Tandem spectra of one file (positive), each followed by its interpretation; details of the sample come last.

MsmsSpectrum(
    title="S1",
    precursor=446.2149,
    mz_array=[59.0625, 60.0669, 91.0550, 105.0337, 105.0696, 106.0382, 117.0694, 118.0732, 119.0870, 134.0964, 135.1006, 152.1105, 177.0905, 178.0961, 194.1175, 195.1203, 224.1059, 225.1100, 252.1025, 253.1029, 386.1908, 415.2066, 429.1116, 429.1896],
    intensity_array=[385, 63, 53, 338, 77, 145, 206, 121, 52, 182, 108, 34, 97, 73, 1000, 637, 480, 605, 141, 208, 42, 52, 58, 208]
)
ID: Precursor loses NH3 to 429.1896. Fragments with one fitting formula: 134.0964 C9H12N+, 119.0870 C9H11+, 91.0550 C7H7+. Formula: undetermined. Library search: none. RT 0.6 min.

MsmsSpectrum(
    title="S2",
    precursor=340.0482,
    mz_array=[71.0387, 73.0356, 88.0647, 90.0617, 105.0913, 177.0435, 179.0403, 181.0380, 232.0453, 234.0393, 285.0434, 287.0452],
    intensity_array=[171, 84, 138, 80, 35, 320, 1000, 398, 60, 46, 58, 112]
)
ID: Tentative formulas, best first: C14H14NO7S+, score 0.69. If right, neutral C14H13NO7S, [M+H]+. Under C14H14NO7S+: peaks explained: 285.0434 C12H13O6S+, 234.0393 C11H8NO5+, 232.0453 C8H10NO7+. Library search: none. RT 0.4 min.

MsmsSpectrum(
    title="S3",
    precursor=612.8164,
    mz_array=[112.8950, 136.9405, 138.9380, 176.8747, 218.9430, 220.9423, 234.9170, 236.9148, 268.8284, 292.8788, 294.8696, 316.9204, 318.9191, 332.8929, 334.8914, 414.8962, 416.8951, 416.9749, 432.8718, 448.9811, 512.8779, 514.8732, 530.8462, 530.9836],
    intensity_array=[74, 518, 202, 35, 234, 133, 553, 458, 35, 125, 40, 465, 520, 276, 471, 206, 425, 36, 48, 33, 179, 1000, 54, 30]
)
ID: Reads as inorganic or metal-containing ion. RT 0.4 min.

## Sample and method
Method: positive mode
Run type: pooled QC
Data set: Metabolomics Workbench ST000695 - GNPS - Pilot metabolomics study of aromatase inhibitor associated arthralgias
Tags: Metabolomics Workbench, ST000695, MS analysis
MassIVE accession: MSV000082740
